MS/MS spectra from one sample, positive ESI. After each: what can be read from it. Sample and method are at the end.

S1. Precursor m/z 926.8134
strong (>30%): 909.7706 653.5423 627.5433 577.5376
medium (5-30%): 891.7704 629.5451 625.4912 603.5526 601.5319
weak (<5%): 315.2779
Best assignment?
Ion formula C59H108NO6+; adduct and structure open. A better scan would help confirm this. tR 27.8 min.

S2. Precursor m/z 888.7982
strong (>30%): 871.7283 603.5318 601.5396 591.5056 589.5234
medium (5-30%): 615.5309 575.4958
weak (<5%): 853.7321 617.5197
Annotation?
Ion formula C56H106NO6+; adduct and structure open. tR 27.8 min.

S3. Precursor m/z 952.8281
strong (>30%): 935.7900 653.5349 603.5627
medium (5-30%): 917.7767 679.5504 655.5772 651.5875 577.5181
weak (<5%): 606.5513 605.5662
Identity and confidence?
Ion formula C61H110NO6+; adduct and structure open. A better scan would help confirm this. tR 27.9 min.

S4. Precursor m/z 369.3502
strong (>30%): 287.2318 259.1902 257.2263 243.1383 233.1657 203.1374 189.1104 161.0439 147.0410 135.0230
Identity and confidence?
Ion formula probably C27H45+. A better scan would help confirm this. Some main peaks are unassigned, so the spectrum may be mixed. tR 27.9 min.

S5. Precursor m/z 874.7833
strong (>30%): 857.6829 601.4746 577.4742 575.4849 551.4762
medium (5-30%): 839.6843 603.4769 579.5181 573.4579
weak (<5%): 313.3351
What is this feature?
Ion formula probably C55H104NO6+. Some main peaks are unassigned, so the spectrum may be mixed. tR 27.9 min.

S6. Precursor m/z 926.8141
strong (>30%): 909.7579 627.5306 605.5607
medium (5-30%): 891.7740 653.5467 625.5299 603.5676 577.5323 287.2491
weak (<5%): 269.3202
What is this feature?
Ion formula C59H108NO6+; adduct and structure open. tR 27.9 min.

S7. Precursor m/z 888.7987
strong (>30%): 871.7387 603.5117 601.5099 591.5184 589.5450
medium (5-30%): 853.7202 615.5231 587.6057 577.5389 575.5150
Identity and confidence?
Ion formula C56H106NO6+; adduct and structure open. A better scan would help confirm this. tR 27.9 min.

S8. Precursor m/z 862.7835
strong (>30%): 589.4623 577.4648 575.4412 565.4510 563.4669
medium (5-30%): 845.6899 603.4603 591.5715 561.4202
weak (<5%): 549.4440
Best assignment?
Ion formula C54H104NO6+; adduct and structure open. A better scan would help confirm this. tR 28.0 min.

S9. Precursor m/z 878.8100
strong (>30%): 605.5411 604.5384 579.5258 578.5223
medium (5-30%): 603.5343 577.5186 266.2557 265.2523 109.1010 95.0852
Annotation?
Ion formula probably C55H106NO6+. What was isolated is the M+2 isotope of that ion. tR 28.0 min.

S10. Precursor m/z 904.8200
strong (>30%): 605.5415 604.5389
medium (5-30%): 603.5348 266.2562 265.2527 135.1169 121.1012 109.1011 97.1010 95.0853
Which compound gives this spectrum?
Ion formula C57H108NO6+; adduct and structure open. What was isolated is the M+2 isotope of that ion. tR 28.0 min.

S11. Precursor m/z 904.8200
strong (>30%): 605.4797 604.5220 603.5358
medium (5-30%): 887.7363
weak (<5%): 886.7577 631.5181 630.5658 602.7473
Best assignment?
Ion formula probably C57H108NO6+. What was isolated is the M+2 isotope of that ion. (p = 0.89). tR 28.0 min.

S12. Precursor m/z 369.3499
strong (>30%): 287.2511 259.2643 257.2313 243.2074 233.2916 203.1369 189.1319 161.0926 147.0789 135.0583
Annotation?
Ion formula probably C27H45+. A better scan would help confirm this. Some main peaks are unassigned, so the spectrum may be mixed. tR 28.1 min.

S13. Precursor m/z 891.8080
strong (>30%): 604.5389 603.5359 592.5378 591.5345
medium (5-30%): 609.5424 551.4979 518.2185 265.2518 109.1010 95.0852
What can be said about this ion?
Small ions: 109.1010 C8H13+, 95.0852 C7H11+. tR 28.1 min.

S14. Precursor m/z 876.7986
strong (>30%): 603.5453 577.5046 [C36H67NO4+•]
medium (5-30%): 859.7101 579.5050 575.5224 [C34H71O6+]
Best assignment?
Ion formula probably C55H106NO6+. Class: Glycerolipids. (p = 0.82). tR 28.2 min.

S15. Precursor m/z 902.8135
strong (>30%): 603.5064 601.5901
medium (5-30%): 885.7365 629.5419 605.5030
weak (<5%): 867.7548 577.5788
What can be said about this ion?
Ion formula probably C57H108NO6+. Some main peaks are unassigned, so the spectrum may be mixed. tR 28.2 min.

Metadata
Instrument: LTQ Velos ETD
Method: LC-MS/MS lipidomics positive mode
Run type: pooled QC
Project: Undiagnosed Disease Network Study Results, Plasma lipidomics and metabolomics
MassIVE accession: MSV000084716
